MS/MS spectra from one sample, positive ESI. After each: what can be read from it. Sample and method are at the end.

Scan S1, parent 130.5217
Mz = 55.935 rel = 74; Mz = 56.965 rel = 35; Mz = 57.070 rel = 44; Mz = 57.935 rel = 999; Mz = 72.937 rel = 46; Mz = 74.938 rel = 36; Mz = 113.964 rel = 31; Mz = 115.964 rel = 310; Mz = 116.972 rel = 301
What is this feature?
Likely inorganic or metal-containing ion. Estimated probability 0.80. Eluted at 711 s.

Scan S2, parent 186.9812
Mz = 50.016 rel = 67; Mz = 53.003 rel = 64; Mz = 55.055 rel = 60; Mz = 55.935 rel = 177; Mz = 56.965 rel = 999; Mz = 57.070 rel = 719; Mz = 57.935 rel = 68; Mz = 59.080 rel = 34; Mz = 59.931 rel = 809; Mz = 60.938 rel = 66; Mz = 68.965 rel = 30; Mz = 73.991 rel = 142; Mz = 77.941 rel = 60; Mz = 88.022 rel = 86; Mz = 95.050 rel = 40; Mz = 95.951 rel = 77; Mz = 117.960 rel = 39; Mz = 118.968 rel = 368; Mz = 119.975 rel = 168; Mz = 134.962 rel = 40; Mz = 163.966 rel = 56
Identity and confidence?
Likely inorganic or metal-containing ion. Estimated probability 0.80. Eluted at 739 s.

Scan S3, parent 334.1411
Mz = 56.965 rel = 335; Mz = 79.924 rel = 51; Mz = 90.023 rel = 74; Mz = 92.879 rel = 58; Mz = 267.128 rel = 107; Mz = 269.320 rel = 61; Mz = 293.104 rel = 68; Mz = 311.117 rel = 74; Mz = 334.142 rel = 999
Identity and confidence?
Composition C19H21NNaO3+; not identified further. This ion alone may not settle the call. Eluted at 707 s.

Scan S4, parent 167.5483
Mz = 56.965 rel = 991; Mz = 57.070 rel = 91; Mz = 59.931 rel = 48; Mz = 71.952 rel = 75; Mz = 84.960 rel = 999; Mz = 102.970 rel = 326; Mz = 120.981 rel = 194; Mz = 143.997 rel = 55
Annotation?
Likely inorganic or metal-containing ion. Estimated probability 0.80. Eluted at 675 s.

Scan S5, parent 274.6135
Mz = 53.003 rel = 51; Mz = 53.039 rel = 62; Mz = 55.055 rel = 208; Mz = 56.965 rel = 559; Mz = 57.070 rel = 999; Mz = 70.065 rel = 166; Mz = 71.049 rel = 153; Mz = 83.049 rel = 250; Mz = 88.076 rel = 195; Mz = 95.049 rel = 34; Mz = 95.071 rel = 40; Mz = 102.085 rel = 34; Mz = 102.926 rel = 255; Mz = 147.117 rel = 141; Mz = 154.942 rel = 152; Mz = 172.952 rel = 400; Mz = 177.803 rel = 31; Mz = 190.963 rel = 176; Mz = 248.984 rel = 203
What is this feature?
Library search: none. No formula scored well. Small ions: 71.049 C4H7O+, 70.065 C4H8N+, 57.070 C4H9+, 55.055 C4H7+, 53.039 C4H5+. Eluted at 653 s.

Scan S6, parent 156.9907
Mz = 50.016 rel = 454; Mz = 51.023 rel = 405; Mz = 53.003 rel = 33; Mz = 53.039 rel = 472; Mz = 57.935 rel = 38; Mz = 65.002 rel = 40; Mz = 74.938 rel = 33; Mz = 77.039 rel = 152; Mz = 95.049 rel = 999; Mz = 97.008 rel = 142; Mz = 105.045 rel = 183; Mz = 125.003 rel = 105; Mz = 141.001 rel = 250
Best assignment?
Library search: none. No formula scored well. Eluted at 567 s.

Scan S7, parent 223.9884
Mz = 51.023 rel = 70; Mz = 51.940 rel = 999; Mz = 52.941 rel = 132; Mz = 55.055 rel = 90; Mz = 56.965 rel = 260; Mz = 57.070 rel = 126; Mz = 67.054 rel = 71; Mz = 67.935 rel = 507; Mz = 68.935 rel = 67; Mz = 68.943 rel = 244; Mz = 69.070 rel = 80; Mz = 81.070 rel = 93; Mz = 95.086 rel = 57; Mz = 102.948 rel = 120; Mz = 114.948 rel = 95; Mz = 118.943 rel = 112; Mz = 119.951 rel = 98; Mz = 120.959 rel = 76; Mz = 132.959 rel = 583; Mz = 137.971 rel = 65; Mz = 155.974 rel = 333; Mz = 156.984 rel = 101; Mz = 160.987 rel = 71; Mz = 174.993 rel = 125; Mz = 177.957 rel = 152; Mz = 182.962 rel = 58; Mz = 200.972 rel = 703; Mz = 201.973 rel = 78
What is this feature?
Likely inorganic or metal-containing ion. Estimated probability 0.80. Eluted at 708 s.

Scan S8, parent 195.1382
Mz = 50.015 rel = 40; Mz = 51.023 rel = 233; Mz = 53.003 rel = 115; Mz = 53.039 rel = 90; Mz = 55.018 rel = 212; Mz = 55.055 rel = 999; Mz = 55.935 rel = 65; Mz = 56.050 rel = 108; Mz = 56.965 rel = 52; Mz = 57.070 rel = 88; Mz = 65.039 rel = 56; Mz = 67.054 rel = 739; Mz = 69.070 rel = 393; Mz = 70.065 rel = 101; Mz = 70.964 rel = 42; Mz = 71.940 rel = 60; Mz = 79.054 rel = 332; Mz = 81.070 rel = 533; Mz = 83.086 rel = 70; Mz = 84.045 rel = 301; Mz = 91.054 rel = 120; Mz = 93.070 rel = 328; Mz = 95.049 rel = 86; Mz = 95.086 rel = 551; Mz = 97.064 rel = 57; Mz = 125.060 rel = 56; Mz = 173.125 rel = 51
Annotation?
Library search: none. No formula scored well. Small ions: 125.060 C7H9O2+, 95.086 C7H11+, 95.049 C6H7O+, 93.070 C7H9+, 91.054 C7H7+, 83.086 C6H11+, 81.070 C6H9+, 79.054 C6H7+, 69.070 C5H9+, 67.054 C5H7+, 65.039 C5H5+, 57.070 C4H9+, 55.055 C4H7+, 55.018 C3H3O+, 53.039 C4H5+, 51.023 C4H3+. Eluted at 708 s.

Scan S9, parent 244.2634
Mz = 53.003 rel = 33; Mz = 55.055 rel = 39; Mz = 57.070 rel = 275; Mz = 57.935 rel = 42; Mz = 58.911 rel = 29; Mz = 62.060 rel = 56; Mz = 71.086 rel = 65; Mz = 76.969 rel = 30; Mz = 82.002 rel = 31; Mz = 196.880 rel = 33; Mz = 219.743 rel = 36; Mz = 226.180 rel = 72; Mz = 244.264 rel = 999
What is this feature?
Likely formula C15H33NO ([M+H]+, ion C15H34NO+). Estimated probability 0.75. Eluted at 702 s.
Possible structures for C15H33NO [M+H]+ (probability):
- laurixamine, CCCCCCCCCCCCOCCCN, p=0.07
- 2-tridecoxyethanamine, CCCCCCCCCCCCCOCCN, p=0.05
- 2-(tridecan-2-ylamino)ethanol, CCCCCCCCCCCC(C)NCCO, p=0.05
- none of these, p=0.83
Peaks:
- 55.055 C4H7+ loss of C11H27NO
- 57.070 C4H9+ loss of C11H25NO
- 62.060 C2H8NO+ loss of C13H26
- 71.086 C5H11+ loss of C10H23NO
- 244.264 precursor

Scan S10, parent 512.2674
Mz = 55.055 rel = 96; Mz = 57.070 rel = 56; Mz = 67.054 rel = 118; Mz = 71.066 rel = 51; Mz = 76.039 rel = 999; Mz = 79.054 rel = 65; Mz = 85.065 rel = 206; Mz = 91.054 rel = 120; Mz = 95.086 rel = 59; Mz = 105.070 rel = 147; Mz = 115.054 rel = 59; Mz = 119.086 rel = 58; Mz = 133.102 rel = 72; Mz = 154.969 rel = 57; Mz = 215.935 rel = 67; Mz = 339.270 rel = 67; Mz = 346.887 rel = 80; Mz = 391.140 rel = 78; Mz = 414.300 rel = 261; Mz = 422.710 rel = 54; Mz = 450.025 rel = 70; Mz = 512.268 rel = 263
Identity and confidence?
Ion formula probably C26H42NO7S+. Estimated probability 0.67. Eluted at 557 s.
Possible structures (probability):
- CC(CCC(=O)NCC(=O)O)C1CCC2C3CC=C4CC(OS(=O)(=O)O)CCC4(C)C3CCC12C as [M+H]+, p=0.30
- CC(CCC(=O)NCC(=O)O)C1CCC2C3C(O)CC4CC(OS(=O)(=O)O)CCC4(C)C3CCC12C as [M+H-H2O]+, p=0.12
- glycochenodeoxycholic acid 7-sulfate, CC(CCC(=O)NCC(=O)O)C1CCC2C3C(OS(=O)(=O)O)CC4CC(O)CCC4(C)C3CCC12C as [M+H-H2O]+, p=0.03
- none of these, p=0.55
Peaks:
- 55.055 C4H7+
- 57.070 C4H9+
- 67.054 C5H7+
- 76.039 C2H6NO2+
- 79.054 C6H7+
- 85.065 C5H9O+
- 91.054 C7H7+
- 95.086 C7H11+
- 105.070 C8H9+
- 115.054 C9H7+
- 119.086 C9H11+
- 133.102 C10H13+
- 339.270 C24H35O+ loss of C2H7NO6S
- 414.300 C26H40NO3+ loss of H2O4S
- 512.268 precursor

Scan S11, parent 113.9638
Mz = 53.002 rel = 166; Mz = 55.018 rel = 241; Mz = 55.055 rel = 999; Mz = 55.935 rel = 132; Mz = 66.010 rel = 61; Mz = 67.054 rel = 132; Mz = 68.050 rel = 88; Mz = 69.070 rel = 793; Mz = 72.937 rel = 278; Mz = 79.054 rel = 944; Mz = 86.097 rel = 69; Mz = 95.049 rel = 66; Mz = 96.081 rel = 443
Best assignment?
Reads as iron adduct ion (FeC2H4NO+). Estimated probability 0.93. Eluted at 624 s.

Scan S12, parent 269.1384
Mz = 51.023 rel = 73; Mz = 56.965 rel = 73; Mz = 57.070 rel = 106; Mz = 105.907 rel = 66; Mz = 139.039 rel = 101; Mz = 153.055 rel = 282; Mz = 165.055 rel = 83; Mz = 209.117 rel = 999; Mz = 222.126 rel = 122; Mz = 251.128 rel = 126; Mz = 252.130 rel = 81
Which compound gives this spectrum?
Tentatively CCCCCc1oc(CCC(=O)O)c(C(=O)O)c1C (C14H20O5, [M+H]+). Estimated probability 0.60. Eluted at 628 s.
Possible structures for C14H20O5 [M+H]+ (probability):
- CCCCCc1oc(CCC(=O)O)c(C(=O)O)c1C, p=0.60
- none of these, p=0.40
Peaks:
- 51.023 C4H3+
- 57.070 C4H9+
- 139.039 C7H7O3+ loss of C7H14O2
- 153.055 C8H9O3+ loss of C6H12O2
- 165.055 C9H9O3+ loss of C5H12O2
- 209.117 C12H17O3+ loss of C2H4O2
- 222.126 C13H18O3+•
- 251.128 C14H19O4+ loss of H2O

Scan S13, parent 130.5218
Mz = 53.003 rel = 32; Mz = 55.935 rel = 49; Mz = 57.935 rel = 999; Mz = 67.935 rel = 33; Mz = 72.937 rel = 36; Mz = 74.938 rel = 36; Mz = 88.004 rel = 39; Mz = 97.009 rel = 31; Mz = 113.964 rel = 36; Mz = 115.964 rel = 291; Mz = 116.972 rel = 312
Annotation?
Likely inorganic or metal-containing ion. Estimated probability 0.80. Eluted at 738 s.

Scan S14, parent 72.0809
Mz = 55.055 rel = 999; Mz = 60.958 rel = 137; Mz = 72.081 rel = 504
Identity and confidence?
Composition C4H10N+; not identified further. Estimated probability 1.00. Eluted at 566 s.
Peaks:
- 55.055 C4H7+ loss of NH3
- 72.081 precursor

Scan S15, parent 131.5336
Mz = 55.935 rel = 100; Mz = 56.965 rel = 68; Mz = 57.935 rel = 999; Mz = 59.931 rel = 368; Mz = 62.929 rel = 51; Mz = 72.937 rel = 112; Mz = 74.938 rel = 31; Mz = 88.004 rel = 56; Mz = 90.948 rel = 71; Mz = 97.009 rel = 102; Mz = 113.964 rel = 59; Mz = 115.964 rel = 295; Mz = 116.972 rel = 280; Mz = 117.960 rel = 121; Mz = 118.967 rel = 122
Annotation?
Likely inorganic or metal-containing ion. Estimated probability 0.80. Eluted at 630 s.

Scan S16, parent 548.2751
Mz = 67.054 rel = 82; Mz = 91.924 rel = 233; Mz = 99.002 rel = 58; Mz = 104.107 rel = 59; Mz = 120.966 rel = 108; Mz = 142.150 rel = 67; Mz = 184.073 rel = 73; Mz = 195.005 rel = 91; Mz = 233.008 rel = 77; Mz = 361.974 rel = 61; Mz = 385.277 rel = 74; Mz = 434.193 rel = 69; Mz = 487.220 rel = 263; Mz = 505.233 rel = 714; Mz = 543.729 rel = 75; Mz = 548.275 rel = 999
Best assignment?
Probably LPE 22:6, C27H44NO7P, as [M+Na]+. This scan alone may not settle the call. Estimated probability 0.75. Eluted at 721 s.
Peaks:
- 67.054 C5H7+
- 104.107 C5H14NO+
- 505.233 C25H39NaO7P+ loss of C2H5N
- 548.275 precursor

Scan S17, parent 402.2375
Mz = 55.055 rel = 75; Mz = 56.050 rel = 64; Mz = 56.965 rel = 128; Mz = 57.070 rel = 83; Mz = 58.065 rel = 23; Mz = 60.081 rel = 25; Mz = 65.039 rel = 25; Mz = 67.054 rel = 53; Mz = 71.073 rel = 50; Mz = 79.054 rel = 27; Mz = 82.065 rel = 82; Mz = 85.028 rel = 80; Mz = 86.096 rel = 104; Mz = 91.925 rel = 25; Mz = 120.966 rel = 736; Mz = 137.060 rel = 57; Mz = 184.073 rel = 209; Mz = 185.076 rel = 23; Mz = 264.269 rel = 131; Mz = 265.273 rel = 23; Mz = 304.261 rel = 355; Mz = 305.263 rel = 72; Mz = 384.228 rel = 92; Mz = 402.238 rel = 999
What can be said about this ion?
Composition C18H38NNaO5P+; not identified further. Estimated probability 1.00. Eluted at 685 s.
Peaks:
- 55.055 C4H7+
- 56.050 C3H6N+
- 57.070 C4H9+
- 67.054 C5H7+
- 82.065 C5H8N+
- 85.028 C4H5O2+
- 86.096 C5H12N+
- 137.060 C8H9O2+
- 304.261 C18H35NNaO+ loss of H3PO4
- 384.228 C18H36NNaO4P+ loss of H2O
- 402.238 precursor

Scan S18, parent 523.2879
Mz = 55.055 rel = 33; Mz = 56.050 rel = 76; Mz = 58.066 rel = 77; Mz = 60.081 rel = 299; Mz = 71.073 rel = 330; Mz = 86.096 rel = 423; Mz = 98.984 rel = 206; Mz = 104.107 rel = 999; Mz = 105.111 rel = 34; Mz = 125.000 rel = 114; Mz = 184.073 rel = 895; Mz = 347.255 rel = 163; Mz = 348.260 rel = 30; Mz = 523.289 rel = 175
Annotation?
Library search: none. No formula scored well. Losses from the precursor: C6H8O6 to 347.255. Small ions: 104.107 C5H14NO+, 86.096 C5H12N+, 60.081 C3H10N+, 58.066 C3H8N+, 56.050 C3H6N+. Eluted at 551 s.

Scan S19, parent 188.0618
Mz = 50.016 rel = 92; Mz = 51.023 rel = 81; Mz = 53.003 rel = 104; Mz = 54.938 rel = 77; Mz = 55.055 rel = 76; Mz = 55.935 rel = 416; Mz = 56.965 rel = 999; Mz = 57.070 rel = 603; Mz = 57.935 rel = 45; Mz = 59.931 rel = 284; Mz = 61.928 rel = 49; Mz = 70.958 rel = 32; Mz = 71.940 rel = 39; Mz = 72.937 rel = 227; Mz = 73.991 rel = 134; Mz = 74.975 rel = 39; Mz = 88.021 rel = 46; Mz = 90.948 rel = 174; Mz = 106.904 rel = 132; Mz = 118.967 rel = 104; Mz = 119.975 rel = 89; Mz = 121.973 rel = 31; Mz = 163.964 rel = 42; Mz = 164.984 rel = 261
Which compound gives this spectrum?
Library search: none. No formula scored well. Eluted at 764 s.

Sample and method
Sample origin: Homo sapiens
Instrument: Q Exactive
Material: plasma
Clinical group: first episode psychosis
Study: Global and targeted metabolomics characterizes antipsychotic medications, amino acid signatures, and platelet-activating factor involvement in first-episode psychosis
